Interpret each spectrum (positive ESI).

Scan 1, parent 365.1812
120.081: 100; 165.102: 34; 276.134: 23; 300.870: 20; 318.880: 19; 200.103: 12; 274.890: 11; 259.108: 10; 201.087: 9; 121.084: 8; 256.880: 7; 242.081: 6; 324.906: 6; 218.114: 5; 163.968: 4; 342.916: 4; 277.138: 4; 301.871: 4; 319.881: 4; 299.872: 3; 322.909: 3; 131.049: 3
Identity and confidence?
[M+H]+ of C17H24N4O5; a weak lead is Phe-Gln-Ala, CC(NC(=O)C(CCC(N)=O)NC(=O)C(N)Cc1ccccc1)C(=O)O or something close to it. Estimated probability 0.64. RT 5.3 min.
Possible structures for C17H24N4O5 [M+H]+ (probability): 64% Phe-Gln-Ala, CC(NC(=O)C(CCC(N)=O)NC(=O)C(N)Cc1ccccc1)C(=O)O; 36% other
Assigned peaks: m/z 276.134 C14H18N3O3+ loss of C3H7NO2; m/z 259.108 C14H15N2O3+; m/z 242.081 C14H12NO3+; m/z 218.114 C8H16N3O4+; m/z 201.087 C8H13N2O4+; m/z 200.103 C8H14N3O3+; m/z 165.102 C9H13N2O+; m/z 120.081 C8H10N+

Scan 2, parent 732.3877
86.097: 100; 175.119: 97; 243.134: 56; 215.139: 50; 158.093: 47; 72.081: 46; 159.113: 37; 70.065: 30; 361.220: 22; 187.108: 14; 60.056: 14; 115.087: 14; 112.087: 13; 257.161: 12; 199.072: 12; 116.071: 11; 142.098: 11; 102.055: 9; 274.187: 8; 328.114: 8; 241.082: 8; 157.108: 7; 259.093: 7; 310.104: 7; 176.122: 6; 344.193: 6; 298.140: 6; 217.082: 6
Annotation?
Low-mass fragments fit 116.071 C5H10NO2+, 115.087 C5H11N2O+, 102.055 C4H8NO2+, 86.097 C5H12N+, 72.081 C4H10N+, 70.065 C4H8N+. No formula scored well. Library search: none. RT 4.5 min.

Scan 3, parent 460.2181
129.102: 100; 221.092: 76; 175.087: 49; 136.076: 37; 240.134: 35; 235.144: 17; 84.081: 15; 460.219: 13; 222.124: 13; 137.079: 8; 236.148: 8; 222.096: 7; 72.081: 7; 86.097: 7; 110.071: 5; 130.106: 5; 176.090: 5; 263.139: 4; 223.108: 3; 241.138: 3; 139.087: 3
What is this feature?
Ion C22H30N5O6+, likely [M+H]+ of C22H29N5O6; structure open. Estimated probability 0.90. RT 5.4 min.
Possible structures for C22H29N5O6 [M+H]+ (probability): 17% NCCCCC(NC(=O)C1CCC(=O)N1)C(=O)NC(Cc1c[nH]c2ccc(O)cc12)C(=O)O (in silico); 3% NCCCCC(NC(=O)C1CCC(=O)N1)C(=O)NC(CC1C(=O)Nc2ccccc21)C(=O)O (in silico); 80% other
Assigned peaks: m/z 460.219 C22H30N5O6+ precursor; m/z 263.139 C14H19N2O3+; m/z 240.134 C11H18N3O3+; m/z 235.144 C13H19N2O2+; m/z 222.124 C11H16N3O2+; m/z 221.092 C11H13N2O3+; m/z 175.087 C10H11N2O+; m/z 136.076 C8H10NO+; m/z 129.102 C6H13N2O+; m/z 110.071 C5H8N3+; m/z 86.097 C5H12N+; m/z 84.081 C5H10N+; m/z 72.081 C4H10N+

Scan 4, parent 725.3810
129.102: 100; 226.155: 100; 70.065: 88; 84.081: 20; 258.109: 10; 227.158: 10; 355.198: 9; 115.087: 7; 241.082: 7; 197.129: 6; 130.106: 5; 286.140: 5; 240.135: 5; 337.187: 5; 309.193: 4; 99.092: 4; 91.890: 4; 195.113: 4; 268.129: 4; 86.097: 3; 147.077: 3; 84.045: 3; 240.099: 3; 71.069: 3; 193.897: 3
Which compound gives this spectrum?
Low-mass fragments fit 115.087 C5H11N2O+, 84.081 C5H10N+, 70.065 C4H8N+. No formula scored well. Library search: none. RT 5.9 min.

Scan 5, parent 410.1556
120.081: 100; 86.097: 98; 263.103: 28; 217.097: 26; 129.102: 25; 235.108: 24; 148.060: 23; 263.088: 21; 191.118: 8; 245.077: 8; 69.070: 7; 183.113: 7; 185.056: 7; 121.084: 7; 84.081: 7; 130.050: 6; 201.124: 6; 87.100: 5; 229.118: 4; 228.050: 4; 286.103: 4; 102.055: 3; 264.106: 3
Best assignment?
[M+H]+ of C18H23N3O8; probably Phe-Asp-Glu, NC(Cc1ccccc1)C(=O)NC(CC(=O)O)C(=O)NC(CCC(=O)O)C(=O)O or a near isomer. Likely class: Polypeptides. Estimated probability 0.72. RT 4.6 min.
Possible structures for C18H23N3O8 [M+H]+ (probability): 72% Phe-Asp-Glu, NC(Cc1ccccc1)C(=O)NC(CC(=O)O)C(=O)NC(CCC(=O)O)C(=O)O; 28% other
Assigned peaks: m/z 263.103 C13H15N2O4+; m/z 263.088 C9H15N2O7+; m/z 245.077 C9H13N2O6+; m/z 235.108 C12H15N2O3+; m/z 229.118 C10H17N2O4+; m/z 228.050 C9H10NO6+; m/z 217.097 C12H13N2O2+; m/z 201.124 C9H17N2O3+; m/z 191.118 C11H15N2O+; m/z 185.056 C7H9N2O4+; m/z 183.113 C9H15N2O2+; m/z 148.060 C5H10NO4+; m/z 130.050 C5H8NO3+; m/z 129.102 C6H13N2O+; m/z 120.081 C8H10N+; m/z 86.097 C5H12N+; m/z 84.081 C5H10N+; m/z 69.070 C5H9+

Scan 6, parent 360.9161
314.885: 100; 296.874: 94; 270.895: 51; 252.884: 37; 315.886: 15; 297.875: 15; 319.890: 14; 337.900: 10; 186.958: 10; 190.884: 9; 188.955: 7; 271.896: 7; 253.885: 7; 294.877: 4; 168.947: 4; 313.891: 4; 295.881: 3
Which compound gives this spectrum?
Reads as inorganic or metal-containing ion. Estimated probability 0.80. RT 10.5 min.

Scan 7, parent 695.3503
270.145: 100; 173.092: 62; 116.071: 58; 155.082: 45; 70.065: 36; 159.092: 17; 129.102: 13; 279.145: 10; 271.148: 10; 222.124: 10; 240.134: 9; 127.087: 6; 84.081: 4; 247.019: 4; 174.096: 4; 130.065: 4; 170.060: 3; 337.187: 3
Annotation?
Low-mass fragments fit 116.071 C5H10NO2+, 70.065 C4H8N+. No formula scored well. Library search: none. RT 7.7 min.

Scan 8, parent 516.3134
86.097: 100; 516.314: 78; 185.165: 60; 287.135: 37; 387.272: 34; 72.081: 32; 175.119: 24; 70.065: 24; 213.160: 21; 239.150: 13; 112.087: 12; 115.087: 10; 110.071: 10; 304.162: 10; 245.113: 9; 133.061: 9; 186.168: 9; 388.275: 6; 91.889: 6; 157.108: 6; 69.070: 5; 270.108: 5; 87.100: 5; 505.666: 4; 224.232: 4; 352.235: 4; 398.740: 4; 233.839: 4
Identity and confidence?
Losses from the precursor: C5H7NO3 to 387.272. Low-mass fragments fit 115.087 C5H11N2O+, 86.097 C5H12N+, 72.081 C4H10N+, 70.065 C4H8N+, 69.070 C5H9+. No formula scored well. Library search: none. RT 2.8 min.

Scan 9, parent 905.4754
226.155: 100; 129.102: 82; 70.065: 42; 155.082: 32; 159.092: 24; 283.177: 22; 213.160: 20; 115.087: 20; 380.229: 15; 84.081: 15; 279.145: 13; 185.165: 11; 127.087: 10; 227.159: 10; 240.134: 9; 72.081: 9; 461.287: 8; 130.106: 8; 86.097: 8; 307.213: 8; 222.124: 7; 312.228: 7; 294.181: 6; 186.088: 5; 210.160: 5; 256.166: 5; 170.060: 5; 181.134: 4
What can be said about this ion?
Low-mass fragments fit 115.087 C5H11N2O+, 86.097 C5H12N+, 84.081 C5H10N+, 72.081 C4H10N+, 70.065 C4H8N+. No formula scored well. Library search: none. RT 7.7 min.

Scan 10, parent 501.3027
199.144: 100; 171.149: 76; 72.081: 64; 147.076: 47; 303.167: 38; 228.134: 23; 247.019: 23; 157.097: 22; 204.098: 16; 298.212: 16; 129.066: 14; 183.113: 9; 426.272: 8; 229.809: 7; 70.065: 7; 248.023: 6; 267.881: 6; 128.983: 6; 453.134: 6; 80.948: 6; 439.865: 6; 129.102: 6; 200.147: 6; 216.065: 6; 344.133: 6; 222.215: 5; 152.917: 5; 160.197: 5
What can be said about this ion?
Low-mass fragments fit 72.081 C4H10N+, 70.065 C4H8N+. No formula scored well. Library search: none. RT 5.1 min.

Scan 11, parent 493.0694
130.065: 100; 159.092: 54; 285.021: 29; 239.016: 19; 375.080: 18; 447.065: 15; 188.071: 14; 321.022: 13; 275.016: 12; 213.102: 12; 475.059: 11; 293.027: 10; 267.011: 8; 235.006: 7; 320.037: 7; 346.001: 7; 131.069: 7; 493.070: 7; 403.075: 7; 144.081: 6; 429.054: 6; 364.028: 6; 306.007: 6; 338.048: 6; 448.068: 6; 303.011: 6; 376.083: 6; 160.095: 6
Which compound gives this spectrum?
Losses from the precursor: H2O to 475.059, CH2O2 to 447.065. Ranked ion formulas (unconfirmed): C20H17N2O13+ (score 0.28, explains 100%); C13H22N2O16P+ (score 0.12, explains 100%). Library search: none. RT 7.6 min.

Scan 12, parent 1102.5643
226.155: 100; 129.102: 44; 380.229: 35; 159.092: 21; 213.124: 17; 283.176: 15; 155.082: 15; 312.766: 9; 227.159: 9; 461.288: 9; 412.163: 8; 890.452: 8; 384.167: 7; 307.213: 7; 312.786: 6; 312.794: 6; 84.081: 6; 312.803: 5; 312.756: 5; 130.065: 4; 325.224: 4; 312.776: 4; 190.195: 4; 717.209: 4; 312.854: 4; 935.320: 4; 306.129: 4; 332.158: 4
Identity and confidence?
Ion C53H76N13O13+, likely [M+H]+ of C53H75N13O13; structure open. Estimated probability 0.87. RT 9.2 min.
Assigned peaks: m/z 213.124 C10H17N2O3+; m/z 159.092 C10H11N2+; m/z 155.082 C7H11N2O2+; m/z 130.065 C9H8N+; m/z 129.102 C6H13N2O+; m/z 84.081 C5H10N+

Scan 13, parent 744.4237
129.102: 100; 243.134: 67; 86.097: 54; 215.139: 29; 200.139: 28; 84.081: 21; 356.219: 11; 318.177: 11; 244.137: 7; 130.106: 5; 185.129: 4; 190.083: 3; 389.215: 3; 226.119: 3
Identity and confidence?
Low-mass fragments fit 86.097 C5H12N+, 84.081 C5H10N+. No formula scored well. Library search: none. RT 5.4 min.

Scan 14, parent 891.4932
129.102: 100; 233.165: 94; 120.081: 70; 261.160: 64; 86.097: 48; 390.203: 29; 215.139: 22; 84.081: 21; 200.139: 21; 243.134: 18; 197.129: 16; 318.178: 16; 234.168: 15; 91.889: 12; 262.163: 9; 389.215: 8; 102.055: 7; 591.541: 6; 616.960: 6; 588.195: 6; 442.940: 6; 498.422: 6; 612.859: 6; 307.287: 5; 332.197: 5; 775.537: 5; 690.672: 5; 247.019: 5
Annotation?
Low-mass fragments fit 102.055 C4H8NO2+, 86.097 C5H12N+, 84.081 C5H10N+. No formula scored well. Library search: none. RT 7.3 min.

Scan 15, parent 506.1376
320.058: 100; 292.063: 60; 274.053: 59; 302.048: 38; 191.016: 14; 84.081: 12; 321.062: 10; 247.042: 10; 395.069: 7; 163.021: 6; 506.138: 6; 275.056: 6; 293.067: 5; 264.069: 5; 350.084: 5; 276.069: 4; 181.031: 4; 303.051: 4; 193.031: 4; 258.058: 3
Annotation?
Low-mass fragments fit 84.081 C5H10N+. Ranked ion formulas (unconfirmed): C22H24N3O11+ (score 0.26, explains 100%). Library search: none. RT 6.8 min.

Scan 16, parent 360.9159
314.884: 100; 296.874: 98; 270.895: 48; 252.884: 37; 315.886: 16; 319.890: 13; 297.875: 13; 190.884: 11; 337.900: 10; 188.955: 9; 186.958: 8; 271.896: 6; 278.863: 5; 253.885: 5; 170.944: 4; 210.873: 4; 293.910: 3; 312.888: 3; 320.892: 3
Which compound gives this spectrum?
Reads as inorganic or metal-containing ion. Estimated probability 0.80. RT 10.8 min.

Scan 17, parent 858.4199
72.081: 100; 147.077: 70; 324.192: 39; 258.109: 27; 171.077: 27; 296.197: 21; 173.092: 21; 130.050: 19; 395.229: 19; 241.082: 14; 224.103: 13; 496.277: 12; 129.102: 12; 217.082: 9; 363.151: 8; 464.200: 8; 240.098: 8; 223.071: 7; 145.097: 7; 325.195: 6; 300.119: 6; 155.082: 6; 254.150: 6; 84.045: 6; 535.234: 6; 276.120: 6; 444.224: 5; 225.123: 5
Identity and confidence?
Low-mass fragments fit 72.081 C4H10N+. No formula scored well. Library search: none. RT 6.8 min.

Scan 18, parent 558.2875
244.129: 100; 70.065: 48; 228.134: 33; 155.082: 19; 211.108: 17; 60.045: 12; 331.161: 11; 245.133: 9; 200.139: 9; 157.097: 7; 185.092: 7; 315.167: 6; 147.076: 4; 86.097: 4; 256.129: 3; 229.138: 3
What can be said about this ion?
Low-mass fragments fit 70.065 C4H8N+, 60.045 C2H6NO+. No formula scored well. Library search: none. RT 5.0 min.

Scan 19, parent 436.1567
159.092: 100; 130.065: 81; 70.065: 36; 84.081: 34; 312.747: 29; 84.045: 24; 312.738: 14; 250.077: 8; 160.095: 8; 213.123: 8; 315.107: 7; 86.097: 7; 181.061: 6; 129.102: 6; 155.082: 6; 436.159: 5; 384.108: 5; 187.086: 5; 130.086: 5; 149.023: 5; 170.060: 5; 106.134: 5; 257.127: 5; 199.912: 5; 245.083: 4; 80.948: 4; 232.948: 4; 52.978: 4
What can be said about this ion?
Low-mass fragments fit 86.097 C5H12N+, 84.081 C5H10N+, 70.065 C4H8N+. No formula scored well. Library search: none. RT 7.2 min.

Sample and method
Organism or sample type: Viperidae (Kaznakovi's viper)
Mass spectrometer: Q Exactive
Run details: material: venom; treatment: native buffer with zinc added
Dataset: Testing native proteomics and metal binding on venom
Accession: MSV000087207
